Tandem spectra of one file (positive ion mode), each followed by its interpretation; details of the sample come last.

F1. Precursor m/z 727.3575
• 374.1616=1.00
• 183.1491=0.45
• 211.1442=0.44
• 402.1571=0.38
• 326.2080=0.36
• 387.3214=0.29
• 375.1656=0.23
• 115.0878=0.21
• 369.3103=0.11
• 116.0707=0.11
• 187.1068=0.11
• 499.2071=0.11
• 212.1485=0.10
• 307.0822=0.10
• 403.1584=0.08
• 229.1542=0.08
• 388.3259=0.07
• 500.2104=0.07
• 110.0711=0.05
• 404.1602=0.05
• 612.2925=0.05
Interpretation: Small ions: 116.0707 C5H10NO2+, 110.0711 C5H8N3+. It comes off at 4.4 min.

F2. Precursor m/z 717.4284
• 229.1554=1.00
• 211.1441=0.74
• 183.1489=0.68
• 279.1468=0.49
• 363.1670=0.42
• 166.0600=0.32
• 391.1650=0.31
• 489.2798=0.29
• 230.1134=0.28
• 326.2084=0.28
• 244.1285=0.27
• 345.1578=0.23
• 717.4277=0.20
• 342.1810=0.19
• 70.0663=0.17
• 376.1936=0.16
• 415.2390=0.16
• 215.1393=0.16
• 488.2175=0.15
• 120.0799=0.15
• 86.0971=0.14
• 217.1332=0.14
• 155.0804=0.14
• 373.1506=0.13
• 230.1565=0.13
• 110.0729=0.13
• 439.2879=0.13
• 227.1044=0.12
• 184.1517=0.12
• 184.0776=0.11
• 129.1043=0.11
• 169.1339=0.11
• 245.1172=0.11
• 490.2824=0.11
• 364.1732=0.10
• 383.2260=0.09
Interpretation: Small ions: 169.1339 C9H17N2O+, 86.0971 C5H12N+. It comes off at 3.5 min.

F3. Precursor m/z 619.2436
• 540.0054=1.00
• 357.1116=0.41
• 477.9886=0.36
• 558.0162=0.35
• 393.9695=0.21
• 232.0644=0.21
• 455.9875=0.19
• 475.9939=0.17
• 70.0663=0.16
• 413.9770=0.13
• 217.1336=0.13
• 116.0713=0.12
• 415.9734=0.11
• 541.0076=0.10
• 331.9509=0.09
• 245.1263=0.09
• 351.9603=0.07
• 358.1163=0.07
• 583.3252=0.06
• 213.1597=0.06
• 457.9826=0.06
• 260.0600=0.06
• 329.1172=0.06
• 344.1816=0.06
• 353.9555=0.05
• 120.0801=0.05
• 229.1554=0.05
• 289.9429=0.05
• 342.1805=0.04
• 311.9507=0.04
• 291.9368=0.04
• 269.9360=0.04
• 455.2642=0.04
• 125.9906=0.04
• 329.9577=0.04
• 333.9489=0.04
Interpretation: C29H39N4O9S+; most likely C29H38N4O9S as [M+H]+. No structure assigned. Some main peaks are unassigned, so the spectrum may be mixed. It comes off at 3.6 min.

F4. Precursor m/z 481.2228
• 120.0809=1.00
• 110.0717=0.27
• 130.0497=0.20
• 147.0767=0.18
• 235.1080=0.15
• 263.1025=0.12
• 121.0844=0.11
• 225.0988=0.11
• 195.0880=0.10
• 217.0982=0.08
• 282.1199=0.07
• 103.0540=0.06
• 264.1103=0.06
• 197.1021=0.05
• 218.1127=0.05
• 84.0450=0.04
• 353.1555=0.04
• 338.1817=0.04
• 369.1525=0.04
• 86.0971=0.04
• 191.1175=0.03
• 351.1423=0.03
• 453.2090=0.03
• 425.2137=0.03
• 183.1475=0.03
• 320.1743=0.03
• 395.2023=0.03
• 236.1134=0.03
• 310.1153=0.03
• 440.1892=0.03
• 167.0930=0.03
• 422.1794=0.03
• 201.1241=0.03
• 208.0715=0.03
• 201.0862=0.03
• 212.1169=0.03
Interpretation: Small ions: 147.0767 C5H11N2O3+, 130.0497 C5H8NO3+, 120.0809 C8H10N+, 110.0717 C5H8N3+, 103.0540 C8H7+. Commonly read as 120.0809 (phenylalanine immonium), 110.0717 (histidine immonium), though other structures fit. It comes off at 2.6 min.

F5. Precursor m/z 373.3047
• 115.0869=1.00 = C5H11N2O+
• 116.0708=0.46 = C5H10NO2+
• 70.0662=0.26 = C4H8N+
• 355.2642=0.26
• 338.2706=0.12 = C20H36NO3+ loss of H2O + NH3
• 356.2770=0.12
• 133.0983=0.11 = C5H13N2O2+
• 337.2843=0.10
• 158.0813=0.09 = C7H12NO3+
• 254.2031=0.07
• 319.2748=0.07 = C20H35N2O+ loss of 3 H2O
• 145.1014=0.07 = C11H13+
• 239.1799=0.06
• 159.1162=0.06 = C12H15+
• 213.1640=0.06
• 141.0657=0.06 = C6H9N2O2+
• 97.0762=0.05 = C5H9N2+
• 373.3052=0.05 = precursor
• 113.0714=0.05 = C5H9N2O+
• 199.1486=0.05 = C15H19+ loss of C5H22N2O4
• 227.1794=0.04 = C17H23+ loss of C3H18N2O4
• 245.1535=0.04
• 157.1001=0.04
• 135.1171=0.04
• 357.2791=0.03
• 147.1164=0.03
• 223.2056=0.03
• 185.1324=0.03
• 171.1168=0.03
• 97.1016=0.03
• 119.0848=0.03
• 117.0737=0.03
• 161.1315=0.03
• 227.1435=0.03
• 255.2069=0.03
• 121.1014=0.03
Interpretation: Best ion formula, uncertain: C20H41N2O4+. Estimated probability 0.72. It comes off at 4.2 min.

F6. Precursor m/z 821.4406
• 215.1393=1.00 = C10H19N2O3+
• 437.2023=0.98
• 338.1342=0.48 = C13H18N6O5+•
• 409.2076=0.48
• 169.1340=0.46 = C9H17N2O+
• 550.2874=0.45
• 272.1608=0.39 = C12H22N3O4+
• 607.3106=0.36
• 229.1540=0.34
• 438.2062=0.27
• 385.2451=0.26
• 581.3625=0.23
• 230.1133=0.20 = C9H16N3O4+
• 326.2082=0.18 = C16H28N3O4+
• 197.1281=0.17 = C10H17N2O2+
• 155.0822=0.14 = C7H11N2O2+
• 183.1497=0.14 = C10H19N2O+
• 244.1284=0.13 = C8H16N6O3+•
• 608.3113=0.13
• 213.1244=0.13 = C10H17N2O3+
• 216.1419=0.12
• 410.2107=0.12
• 551.2879=0.11
• 440.2515=0.11 = C20H34N5O6+
• 211.1454=0.10 = C11H19N2O2+
• 367.2329=0.09 = C17H35O8+
• 226.1169=0.08
• 386.2513=0.08
• 212.1012=0.08
• 70.0652=0.08 = C4H8N+
• 263.1399=0.07 = C14H19N2O3+
• 86.0981=0.07
• 582.3742=0.07
• 818.4130=0.07
• 594.3262=0.07
• 310.2118=0.07
Interpretation: C38H61N8O12+; most likely C38H60N8O12 as [M+H]+. No structure assigned. Estimated probability 0.90. It comes off at 3.3 min.
Candidates for C38H60N8O12 [M+H]+, with the chance of each: CC(C)CC(NC(=O)C(NC(=O)C1CCCN1C(=O)C(CCC(=O)O)NC(=O)C1CCC(=O)N1)C(C)C)C(=O)NCC(=O)N1CCCC1C(=O)NC(C(=O)O)C(C)C (in silico): 20%; none of these: 80%

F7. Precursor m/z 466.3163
• 337.2527=1.00 = C24H33O+ loss of C2H11NO5
• 412.2852=1.00 = C26H38NO3+ loss of 3 H2O
• 319.2411=0.45
• 413.2878=0.30
• 213.1644=0.26 = C16H21+
• 211.1490=0.25 = C16H19+
• 158.0816=0.24 = C7H12NO3+
• 209.1329=0.22 = C16H17+
• 199.1485=0.19 = C15H19+
• 227.1440=0.18 = C16H19O+
• 338.2593=0.18
• 159.1174=0.16 = C12H15+
• 183.1160=0.13
• 145.1030=0.13
• 201.1644=0.12 = C15H21+
• 225.1643=0.11 = C17H21+
• 227.1799=0.11 = C17H23+
• 189.1281=0.11 = C13H17O+
• 309.2579=0.11 = C23H33+ loss of C3H11NO6
• 185.1317=0.10
• 171.1178=0.10 = C13H15+
• 228.1483=0.10
• 121.1028=0.09
• 320.2455=0.09
• 295.2054=0.09
• 157.1056=0.08
• 223.1491=0.08 = C17H19+
• 210.1400=0.08
• 243.1752=0.08 = C17H23O+
• 238.1462=0.07
• 184.0977=0.07 = C9H14NO3+
• 295.2406=0.07
• 430.2933=0.07
• 105.0715=0.07
• 133.1021=0.07 = C10H13+
• 241.1912=0.07
Interpretation: [M+H]+ of C26H43NO6, probably glycocholic acid, CC(CCC(=O)NCC(=O)O)C1CCC2C3C(O)CC4CC(O)CCC4(C)C3CC(O)C12C. Class: Steroids and steroid derivatives. Estimated probability 0.87. It comes off at 3.9 min.
Candidates for C26H43NO6 [M+H]+, with the chance of each: glycocholic acid, CC(CCC(=O)NCC(=O)O)C1CCC2C3C(O)CC4CC(O)CCC4(C)C3CC(O)C12C: 87%; none of these: 13%

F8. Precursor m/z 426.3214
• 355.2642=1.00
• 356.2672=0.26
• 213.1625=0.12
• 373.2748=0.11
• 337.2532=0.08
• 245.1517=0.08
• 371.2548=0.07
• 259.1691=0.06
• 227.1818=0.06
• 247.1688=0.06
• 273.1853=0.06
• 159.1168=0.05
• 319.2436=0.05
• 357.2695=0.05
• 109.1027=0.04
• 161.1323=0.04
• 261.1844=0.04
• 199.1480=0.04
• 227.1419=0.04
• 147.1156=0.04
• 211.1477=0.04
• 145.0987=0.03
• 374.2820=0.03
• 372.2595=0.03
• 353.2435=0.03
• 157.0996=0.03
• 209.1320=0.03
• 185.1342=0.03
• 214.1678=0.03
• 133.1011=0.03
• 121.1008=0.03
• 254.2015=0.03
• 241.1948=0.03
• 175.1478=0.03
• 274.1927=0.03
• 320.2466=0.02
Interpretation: Small ions: 159.1168 C12H15+. Formula candidates: C24H44NO5+ (score 0.35, explains 35%). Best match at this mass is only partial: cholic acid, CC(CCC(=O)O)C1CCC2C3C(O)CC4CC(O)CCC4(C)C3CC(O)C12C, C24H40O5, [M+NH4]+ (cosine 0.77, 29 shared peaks). It comes off at 4.2 min.

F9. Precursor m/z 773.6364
• 387.3218=1.00 = C21H43N2O4+
• 115.0866=0.47 = C5H11N2O+
• 369.3111=0.45 = C21H41N2O3+
• 388.3242=0.24
• 351.3000=0.19
• 370.3081=0.12 = C20H40N3O3+
• 583.2537=0.06
• 352.3042=0.06
• 133.0969=0.05 = C5H13N2O2+
• 116.0707=0.04 = C5H10NO2+
• 389.3275=0.03
• 333.2892=0.03
• 157.0968=0.03
• 116.0902=0.02
• 371.2976=0.02
Interpretation: Best ion formula, uncertain: C42H85N4O8+. Class: Carboxylic acids and derivatives. Another ion of the same compound would help confirm this. Estimated probability 0.87. It comes off at 4.4 min.

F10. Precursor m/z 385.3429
• 84.0817=1.00 = C5H10N+
• 130.0864=0.55 = C6H12NO2+
• 115.0867=0.41 = C5H11N2O+
• 147.1134=0.29 = C6H15N2O2+
• 116.0710=0.19 = C5H10NO2+
• 70.0653=0.14 = C4H8N+
• 322.3096=0.10
• 385.3438=0.08 = precursor
• 352.2862=0.07
• 133.0977=0.07 = C5H13N2O2+
• 85.0853=0.07
• 129.1023=0.06 = C6H13N2O+
• 333.2923=0.05
• 351.3034=0.05
• 158.0819=0.04 = C7H12NO3+
• 369.3149=0.04
• 97.0739=0.04
• 133.0587=0.03
• 114.0558=0.03
• 370.3007=0.03
• 131.0880=0.03
• 123.1156=0.02
• 83.0868=0.02
• 69.0711=0.02
• 95.0856=0.02
Interpretation: C22H45N2O3+; most likely C22H44N2O3 as [M+H]+. No structure assigned. Class: Carboxylic acids and derivatives. Estimated probability 0.92. It comes off at 4.9 min.
Candidates for C22H44N2O3 [M+H]+, with the chance of each: Lys-C16:0, CCCCCCCCCCCCCCCC(=O)NC(CCCCN)C(=O)O: 23%; CCC(C)CC(C)CCCCCCCCC(=O)NC(CCCCN)C(=O)O (in silico): 4%; none of these: 73%

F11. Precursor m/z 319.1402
• 277.1301=1.00 = C13H17N4O3+ loss of C2H2O
• 231.1239=0.78 = C12H15N4O+ loss of C3H4O3
• 146.0349=0.67 = C7H4N3O+ loss of C8H15NO3
• 163.0615=0.58 = C7H7N4O+ loss of C8H12O3
• 108.0563=0.40 = C5H6N3+
• 319.1404=0.19 = precursor
• 164.0459=0.14 = C7H6N3O2+ loss of C8H13NO2
• 233.1396=0.13 = C12H17N4O+ loss of C3H2O3
• 232.1274=0.12
• 148.0500=0.11 = C7H6N3O+ loss of C8H13NO3
• 278.1341=0.10
• 136.0504=0.10 = C6H6N3O+ loss of C9H13NO3
• 135.0664=0.09
• 186.1031=0.08 = C11H12N3+ loss of C4H7NO4
• 120.0567=0.07 = C6H6N3+ loss of C9H13NO4
• 205.0722=0.06 = C9H9N4O2+ loss of C6H10O2
• 118.0416=0.06
• 203.1290=0.05
• 147.0392=0.05
• 86.0949=0.05
• 81.0449=0.04
• 110.0713=0.04
• 175.0576=0.03
• 214.1012=0.03
• 109.0604=0.03
• 147.0675=0.03
• 273.1349=0.02
• 204.1151=0.02
• 190.0946=0.02
• 234.1434=0.02
Interpretation: C15H19N4O4+; most likely C15H18N4O4 as [M+H]+. No structure assigned. Estimated probability 0.85. It comes off at 3.6 min.

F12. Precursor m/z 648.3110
• 648.3139=1.00 = precursor
• 551.2572=0.23
• 552.2650=0.10
• 89.0607=0.09
• 505.2544=0.08 = C25H34N6NaO4+ loss of C6H9NO3
• 124.0808=0.07
• 133.0856=0.06
• 244.1291=0.06
• 211.1446=0.05 = C11H19N2O2+
• 438.1773=0.05 = C22H24N5O5+
• 251.1410=0.05 = C16H20NaO+
• 348.1858=0.05 = C11H27N5NaO6+
• 295.1139=0.04 = C9H16N6NaO4+
• 173.0690=0.04 = C8H10N2NaO+
• 158.0969=0.03 = C11H12N+
• 341.1281=0.03
• 146.0999=0.03
• 346.1485=0.03
• 148.0655=0.03
• 227.1246=0.03 = C7H19N2O6+
Interpretation: C31H43N7NaO7+; most likely C31H43N7O7 as [M+Na]+. No structure assigned. Another ion of the same compound would help confirm this. Estimated probability 0.78. It comes off at 4.0 min.

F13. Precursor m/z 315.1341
• 255.1134=1.00 = C15H15N2O2+ loss of C2H4O2
• 227.1181=0.73 = C14H15N2O+ loss of C3H4O3
• 273.1349=0.21
• 228.1216=0.19
• 240.0891=0.18 = C14H12N2O2+•
• 269.1298=0.17 = C16H17N2O2+ loss of CH2O2
• 206.0562=0.13
• 178.0607=0.12
• 185.0727=0.10
• 199.1248=0.10
• 287.1400=0.09 = C16H19N2O3+ loss of CO
• 184.1034=0.09
• 211.0867=0.08 = C13H11N2O+ loss of C4H8O3
• 212.0933=0.08
• 256.1144=0.07
• 241.1357=0.07
• 210.0935=0.07
• 241.0883=0.06
• 297.1183=0.06
• 254.1047=0.05
• 167.0622=0.05
• 188.0455=0.05
• 189.0456=0.05
• 239.0786=0.04
• 274.1412=0.04
• 116.0701=0.04 = C5H10NO2+ loss of C12H9NO2
• 200.1077=0.04
• 158.0599=0.04
• 253.1353=0.04
• 226.1089=0.04
• 131.0899=0.04
• 183.0929=0.04
• 213.1002=0.04
• 181.0833=0.03
Interpretation: Best ion formula, uncertain: C17H19N2O4+. This spectrum alone may not be enough to confirm it. Estimated probability 0.67. It comes off at 3.8 min.
Candidates for C17H18N2O4 [M+H]+, with the chance of each: DMCM, CCc1c(C(=O)OC)ncc2[nH]c3cc(OC)c(OC)cc3c12: 11%; none of these: 89%

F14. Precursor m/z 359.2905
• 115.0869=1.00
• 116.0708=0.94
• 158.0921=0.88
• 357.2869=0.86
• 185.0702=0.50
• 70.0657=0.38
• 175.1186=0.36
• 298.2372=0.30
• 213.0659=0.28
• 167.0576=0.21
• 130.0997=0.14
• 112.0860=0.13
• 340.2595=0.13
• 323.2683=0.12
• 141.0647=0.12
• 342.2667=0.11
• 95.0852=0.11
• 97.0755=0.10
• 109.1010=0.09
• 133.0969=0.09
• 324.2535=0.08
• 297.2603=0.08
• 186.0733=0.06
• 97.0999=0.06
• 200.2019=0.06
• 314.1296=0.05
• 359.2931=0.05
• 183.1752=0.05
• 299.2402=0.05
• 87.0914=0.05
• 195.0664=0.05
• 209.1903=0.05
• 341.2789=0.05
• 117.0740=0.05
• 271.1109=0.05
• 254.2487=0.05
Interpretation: Likely 3-hydroxytetradecanoyl ornithine, CCCCCCCCCCCC(O)CC(=O)NC(CCCN)C(=O)O or a close isomer (C19H38N2O4, [M+H]+). It comes off at 4.1 min.

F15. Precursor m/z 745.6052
• 373.3060=1.00 = C20H41N2O4+
• 115.0869=0.56 = C5H11N2O+
• 355.2957=0.39 = C20H39N2O3+
• 374.3091=0.26
• 337.2856=0.25 = C20H37N2O2+
• 356.2962=0.14
• 338.2859=0.09 = C24H36N+
• 133.0973=0.07 = C5H13N2O2+
• 157.0975=0.05 = C7H13N2O2+
• 387.3257=0.05 = C26H43O2+
• 116.0715=0.05 = C5H10NO2+
• 141.0670=0.05 = C6H9N2O2+
• 319.2807=0.04
• 375.3117=0.03
• 357.2843=0.02
Interpretation: Best ion formula, uncertain: C40H81N4O8+. Another ion of the same compound would help confirm this. Estimated probability 0.79. It comes off at 4.3 min.

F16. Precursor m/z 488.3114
• 445.2688=1.00 = C21H43NaO6P+ loss of C2H5N
• 446.2737=0.23
• 365.3022=0.13 = C21H42NaO3+ loss of C2H6NO3P
• 427.2594=0.09 = C21H41NaO5P+ loss of C2H7NO
• 488.3116=0.08 = precursor
• 461.2333=0.06
• 120.9667=0.05
• 145.9987=0.03
• 479.2454=0.03
• 366.3043=0.03
• 447.2778=0.03
• 327.2922=0.03
• 447.2541=0.03
• 462.2377=0.02
• 154.9406=0.02
• 172.9541=0.02
Interpretation: Tentatively the lipid LPE O-18:1 (C23H48NO6P, [M+Na]+). This scan alone may not settle the call. Estimated probability 0.67. It comes off at 5.3 min.

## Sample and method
Species: Escherichia coli
MS platform: impact HD
Strain: BL21
Extract: methanol-water (4:1)
Study: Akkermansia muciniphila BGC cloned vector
Keywords: Gut microbiome, Akkermansia muciniphila
Accession: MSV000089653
